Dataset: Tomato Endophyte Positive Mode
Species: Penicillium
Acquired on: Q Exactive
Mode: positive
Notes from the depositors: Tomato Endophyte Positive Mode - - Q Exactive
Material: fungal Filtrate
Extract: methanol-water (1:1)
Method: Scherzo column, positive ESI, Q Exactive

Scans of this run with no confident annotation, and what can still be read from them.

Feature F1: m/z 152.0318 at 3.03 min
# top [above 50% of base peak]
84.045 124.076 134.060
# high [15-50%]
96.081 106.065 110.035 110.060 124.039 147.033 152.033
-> Ion formula C7H6NO3+; adduct and structure open.

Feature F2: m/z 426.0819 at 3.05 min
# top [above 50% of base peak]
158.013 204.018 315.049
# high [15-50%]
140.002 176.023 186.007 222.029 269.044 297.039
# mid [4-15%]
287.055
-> Reads as metal adduct ion. Confidence 0.50.

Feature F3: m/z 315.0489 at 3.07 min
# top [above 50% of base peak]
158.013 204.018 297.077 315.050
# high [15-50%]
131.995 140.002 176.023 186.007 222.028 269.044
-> Neutral losses: CH2O2 to 269.044, C5H7NO3 to 186.007.

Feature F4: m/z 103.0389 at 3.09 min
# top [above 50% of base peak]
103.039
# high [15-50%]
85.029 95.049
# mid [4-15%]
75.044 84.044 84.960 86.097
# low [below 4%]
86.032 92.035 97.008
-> Neutral losses: H2O to 85.029, CO to 75.044. By mass alone: 85.029 C4H5O2+, 75.044 C3H7O2+.

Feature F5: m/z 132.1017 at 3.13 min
# top [above 50% of base peak]
86.097 [C5H12N+ (loss of CH2O2)]
# high [15-50%]
84.045 [C4H6NO+ (loss of C2H8O)] 86.048 90.055 [C3H8NO2+ (loss of C3H6)]
# mid [4-15%]
72.937 86.060 [C4H8NO+ (loss of C2H6O)] 88.039 [C3H6NO2+ (loss of C3H8)] 90.948 99.003 122.019
-> Ion C6H14NO2+, likely [M+H]+ of C6H13NO2; structure open. A better scan would help confirm this. Confidence 0.79.

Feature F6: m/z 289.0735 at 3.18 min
# top [above 50% of base peak]
103.039 [C4H7O3+] 139.039 [C7H7O3+] 187.042 [C8H11O3S+]
# high [15-50%]
85.028 [C4H5O2+] 289.073 [precursor]
# mid [4-15%]
86.097 100.076 171.011 [C7H7O3S+] 186.034 190.953
-> Ion formula probably C12H17O6S+. This ion alone may not settle the call. Confidence 0.53.

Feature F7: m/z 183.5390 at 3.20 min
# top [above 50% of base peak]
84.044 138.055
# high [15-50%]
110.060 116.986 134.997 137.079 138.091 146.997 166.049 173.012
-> No confident match or formula.

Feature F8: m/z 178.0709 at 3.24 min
# top [above 50% of base peak]
86.060 [C4H8NO+ (loss of C2H4O4)] 91.054 119.049 132.065 [C5H10NO3+ (loss of CH2O2)]
# high [15-50%]
88.039 [C3H6NO2+ (loss of C3H6O3)] 114.055 [C5H8NO2+ (loss of CH2O2 + H2O)]
# mid [4-15%]
150.055 160.060 [C6H10NO4+ (loss of H2O)] 172.942 178.071 [precursor]
-> Ion C6H12NO5+, likely [M+H]+ of C6H11NO5; structure open. Class: Carboxylic acids and derivatives. Confidence 0.99.
Structure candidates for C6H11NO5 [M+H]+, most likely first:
2-(carboxymethylamino)-3-hydroxybutanoic acid, CC(O)C(NCC(=O)O)C(=O)O (50%)
N-(2-hydroxyethyl)iminodiacetic acid, O=C(O)CN(CCO)CC(=O)O (4%)
something else (46%)

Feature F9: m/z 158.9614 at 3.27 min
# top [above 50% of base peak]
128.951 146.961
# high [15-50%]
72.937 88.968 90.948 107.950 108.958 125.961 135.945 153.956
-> Reads as inorganic or metal-containing ion. Confidence 0.80.

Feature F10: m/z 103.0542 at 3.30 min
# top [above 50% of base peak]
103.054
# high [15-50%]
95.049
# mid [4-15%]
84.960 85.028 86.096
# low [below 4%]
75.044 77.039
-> By mass alone: 77.039 C6H5+.

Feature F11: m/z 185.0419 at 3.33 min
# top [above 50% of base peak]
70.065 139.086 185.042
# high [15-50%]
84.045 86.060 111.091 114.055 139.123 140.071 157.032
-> No confident match or formula.

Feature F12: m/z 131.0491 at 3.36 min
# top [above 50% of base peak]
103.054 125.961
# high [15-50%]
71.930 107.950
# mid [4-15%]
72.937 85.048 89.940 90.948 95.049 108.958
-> Tentatively Cinnamic acid, O=C(O)C=Cc1ccccc1 (C9H8O2, [M+H-H2O]+). Some main peaks are unassigned, so the spectrum may be mixed.

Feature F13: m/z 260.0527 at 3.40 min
# top [above 50% of base peak]
88.039 [C3H6NO2+] 98.984 [H4O4P+]
# high [15-50%]
106.050 [C3H8NO3+] 173.021 [C3H10O6P+ (loss of C3H5NO2)]
# mid [4-15%]
84.081 [C5H10N+]
-> [M+H]+ of C6H14NO8P, probably glycero-3-phosphoserine, NC(COP(=O)(O)OCC(O)CO)C(=O)O. Class: Glycerophospholipids. Confidence 0.75.
Structure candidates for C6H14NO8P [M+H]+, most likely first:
glycero-3-phosphoserine, NC(COP(=O)(O)OCC(O)CO)C(=O)O (75%)
NC(COP(=O)(O)OC(CO)CO)C(=O)O (5%)
something else (20%)

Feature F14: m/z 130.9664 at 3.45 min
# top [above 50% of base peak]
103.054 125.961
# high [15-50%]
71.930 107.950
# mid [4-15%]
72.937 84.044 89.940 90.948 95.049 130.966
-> Likely iron adduct ion: FeC2H5NO2+. Confidence 0.97.

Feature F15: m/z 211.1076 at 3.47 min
# top [above 50% of base peak]
70.065 [C4H8N+] 211.108 [precursor]
# high [15-50%]
114.055 [C5H8NO2+ (loss of C5H7NO)] 165.102 [C9H13N2O+ (loss of CH2O2)]
# mid [4-15%]
86.060 [C4H8NO+] 98.060 [C5H8NO+] 193.097 [C10H13N2O2+ (loss of H2O)]
# low [below 4%]
86.096 [C5H12N+] 148.977 183.064
-> [M+H]+ of C10H14N2O3; a weak lead is Cyclic-Pro-hyp, O=C1C2CC(O)CN2C(=O)C2CCCN12 or something close to it. Class: Carboxylic acids and derivatives. Confidence 0.50.
Structure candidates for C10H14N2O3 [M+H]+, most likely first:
Cyclic-Pro-hyp, O=C1C2CC(O)CN2C(=O)C2CCCN12 (50%)
C=CCC1C(=O)N2CCCC2C(=O)N1O (6%)
something else (44%)

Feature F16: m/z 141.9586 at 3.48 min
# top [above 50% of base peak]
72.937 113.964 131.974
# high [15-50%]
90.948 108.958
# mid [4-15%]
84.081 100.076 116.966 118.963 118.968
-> Reads as inorganic or metal-containing ion. Confidence 0.80.

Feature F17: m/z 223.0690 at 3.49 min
# top [above 50% of base peak]
120.081 [C8H10N+] 179.126 223.070 [precursor]
# high [15-50%]
91.054 [C7H7+] 92.058 119.050 [C8H7O+] 120.052 135.044 [C8H7O2+ (loss of H5N2NaO2)] 136.048 166.086
-> Ion formula probably C8H12N2NaO4+. Confidence 0.50.
Structure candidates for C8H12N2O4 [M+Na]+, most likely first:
3-[(2S,5S)-5-methyl-3,6-dioxopiperazin-2-yl]propanoic acid, CC1NC(=O)C(CCC(=O)O)NC1=O (24%)
something else (76%)

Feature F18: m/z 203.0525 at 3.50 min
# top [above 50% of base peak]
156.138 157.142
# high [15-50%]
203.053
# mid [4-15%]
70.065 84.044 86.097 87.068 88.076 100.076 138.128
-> By mass alone: 84.044 C4H6NO+.

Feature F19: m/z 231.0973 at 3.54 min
# top [above 50% of base peak]
84.044 [C4H6NO+] 120.065 [C4H10NO3+]
# high [15-50%]
74.060 [C3H8NO+] 102.055 [C4H8NO2+] 140.070 [C7H10NO2+ (loss of C2H5NO3)] 213.087 [C9H13N2O4+ (loss of H2O)]
# mid [4-15%]
130.050 [C5H8NO3+] 185.092 [C8H13N2O3+ (loss of CH2O2)] 231.099 [precursor]
-> [M+H-H2O]+ of C9H16N2O6; a weak lead is Glu-Thr, CC(O)C(NC(=O)C(N)CCC(=O)O)C(=O)O or something close to it. Class: Carboxylic acids and derivatives. Confidence 0.62.
Structure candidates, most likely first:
CC(O)C(NC(=O)C1CCC(=O)N1)C(=O)O as [M+H]+ (25%)
Glu-Thr, CC(O)C(NC(=O)C(N)CCC(=O)O)C(=O)O as [M+H-H2O]+ (20%)
gamma-glutamylthreonine, CC(O)C(NC(=O)CCC(N)C(=O)O)C(=O)O as [M+H-H2O]+ (4%)
something else (51%)

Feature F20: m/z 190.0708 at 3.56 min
# top [above 50% of base peak]
84.044 [C4H6NO+] 102.055 [C4H8NO2+ (loss of C3H4O3)] 120.065 [C4H10NO3+ (loss of C3H2O2)] 130.050 [C5H8NO3+ (loss of C2H4O2)]
# high [15-50%]
74.060 [C3H8NO+] 184.956
# mid [4-15%]
74.024 [C2H4NO2+] 148.060 [C5H10NO4+ (loss of C2H2O)] 166.946 172.097
-> Tentatively N-acetyl-dl-glutamic acid, CC(=O)NC(CCC(=O)O)C(=O)O (C7H11NO5, [M+H]+). Class: Carboxylic acids and derivatives. Confidence 0.62.
Structure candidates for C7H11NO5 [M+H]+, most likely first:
N-acetyl-dl-glutamic acid, CC(=O)NC(CCC(=O)O)C(=O)O (62%)
something else (38%)

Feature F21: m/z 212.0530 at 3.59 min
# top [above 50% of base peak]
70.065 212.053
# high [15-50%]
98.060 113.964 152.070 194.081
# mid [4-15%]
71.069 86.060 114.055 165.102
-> Ion formula C7H11NNaO5+; adduct and structure open. This ion alone may not settle the call.

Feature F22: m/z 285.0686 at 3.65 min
# top [above 50% of base peak]
156.027 [C4H7NNaO4+] 285.069 [precursor]
# high [15-50%]
170.042 [C5H9NNaO4+]
# mid [4-15%]
70.065 [C4H8N+] 152.032 [C5H7NNaO3+] 202.098 203.102 248.104 267.059 [C9H12N2NaO6+ (loss of H2O)]
# low [below 4%]
249.106
-> Tentatively Glutamylaspartate, NC(CCC(=O)NC(CC(=O)O)C(=O)O)C(=O)O (C9H14N2O7, [M+Na]+). Class: Carboxylic acids and derivatives. This ion alone may not settle the call. Confidence 0.59.

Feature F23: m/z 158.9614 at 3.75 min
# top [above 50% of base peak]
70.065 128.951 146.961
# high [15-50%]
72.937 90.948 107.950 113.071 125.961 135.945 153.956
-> Reads as inorganic or metal-containing ion. Confidence 0.80.

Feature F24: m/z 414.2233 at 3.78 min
# top [above 50% of base peak]
252.123 [C13H18NO4+]
# high [15-50%]
163.108 [C6H15N2O3+] 234.112 [C13H16NO3+]
# mid [4-15%]
108.081 [C7H10N+] 120.081 [C8H10N+] 146.096 [C10H12N+] 158.096 [C11H12N+] 188.107 [C12H14NO+] 192.102 [C11H14NO2+] 414.224 [precursor]
-> Ion formula probably C19H32N3O7+. Confidence 0.59.

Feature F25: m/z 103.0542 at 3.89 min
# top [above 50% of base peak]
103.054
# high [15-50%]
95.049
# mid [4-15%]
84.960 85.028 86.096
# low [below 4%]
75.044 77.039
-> By mass alone: 77.039 C6H5+.

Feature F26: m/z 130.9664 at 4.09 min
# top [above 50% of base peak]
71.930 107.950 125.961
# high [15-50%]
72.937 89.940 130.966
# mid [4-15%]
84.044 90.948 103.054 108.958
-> Reads as inorganic or metal-containing ion. Confidence 0.80.

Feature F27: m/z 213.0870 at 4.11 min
# top [above 50% of base peak]
125.071 [C6H9N2O+ (loss of C3H4O3)] 195.076 [C9H11N2O3+ (loss of H2O)]
# high [15-50%]
153.066 [C7H9N2O2+ (loss of C2H4O2)]
# mid [4-15%]
70.065 [C4H8N+] 171.076 [C7H11N2O3+ (loss of C2H2O)] 213.087 [precursor]
-> [M+H]+ of C9H12N2O4; a weak lead is O=C(O)CC1NC(=O)C2CCCN2C1=O or something close to it. Class: Carboxylic acids and derivatives. Confidence 0.57.
Structure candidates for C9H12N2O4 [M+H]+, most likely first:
O=C(O)CC1NC(=O)C2CCCN2C1=O (57%)
something else (43%)

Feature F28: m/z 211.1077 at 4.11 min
# top [above 50% of base peak]
70.065 [C4H8N+] 211.108 [precursor]
# high [15-50%]
165.102 [C9H13N2O+ (loss of CH2O2)] 187.916 193.097 [C10H13N2O2+ (loss of H2O)] 205.927
# mid [4-15%]
86.060 [C4H8NO+] 98.060 [C5H8NO+] 114.055 [C5H8NO2+ (loss of C5H7NO)]
# low [below 4%]
96.044 [C5H6NO+]
-> [M+H]+ of C10H14N2O3; a weak lead is Cyclic-Pro-hyp, O=C1C2CC(O)CN2C(=O)C2CCCN12 or something close to it. Class: Carboxylic acids and derivatives. Confidence 0.50.
Structure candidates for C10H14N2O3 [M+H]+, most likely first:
Cyclic-Pro-hyp, O=C1C2CC(O)CN2C(=O)C2CCCN12 (50%)
C=CCC1C(=O)N2CCCC2C(=O)N1O (6%)
something else (44%)

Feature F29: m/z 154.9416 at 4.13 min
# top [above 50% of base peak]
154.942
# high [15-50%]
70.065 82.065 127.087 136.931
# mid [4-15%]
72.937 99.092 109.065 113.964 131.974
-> Neutral losses: H2O to 136.931.

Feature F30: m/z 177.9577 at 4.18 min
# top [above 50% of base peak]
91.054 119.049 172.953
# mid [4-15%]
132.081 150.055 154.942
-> Unknown.

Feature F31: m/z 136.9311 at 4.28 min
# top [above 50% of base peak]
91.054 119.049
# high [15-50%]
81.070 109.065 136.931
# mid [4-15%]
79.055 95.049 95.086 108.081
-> Unknown.

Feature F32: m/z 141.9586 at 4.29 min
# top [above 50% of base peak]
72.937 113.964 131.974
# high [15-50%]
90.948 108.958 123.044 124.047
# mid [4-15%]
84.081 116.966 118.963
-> Reads as inorganic or metal-containing ion. Confidence 0.80.

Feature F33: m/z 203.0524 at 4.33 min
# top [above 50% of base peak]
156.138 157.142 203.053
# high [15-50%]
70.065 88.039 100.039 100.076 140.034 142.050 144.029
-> By mass alone: 144.029 C5H6NO4+, 100.039 C4H6NO2+.

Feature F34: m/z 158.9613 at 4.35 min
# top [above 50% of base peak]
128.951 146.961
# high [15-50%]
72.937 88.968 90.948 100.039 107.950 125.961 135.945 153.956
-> Reads as inorganic or metal-containing ion. Confidence 0.80.
